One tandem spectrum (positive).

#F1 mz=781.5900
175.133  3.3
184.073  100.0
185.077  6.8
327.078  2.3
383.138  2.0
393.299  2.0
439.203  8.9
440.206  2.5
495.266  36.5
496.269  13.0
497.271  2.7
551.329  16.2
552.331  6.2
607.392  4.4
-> Ion formula probably C45H83NO7P+. Retention time: 55.2 min.

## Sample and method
Organism or sample type: Theonella swinhoei
Acquired on: Q Exactive
This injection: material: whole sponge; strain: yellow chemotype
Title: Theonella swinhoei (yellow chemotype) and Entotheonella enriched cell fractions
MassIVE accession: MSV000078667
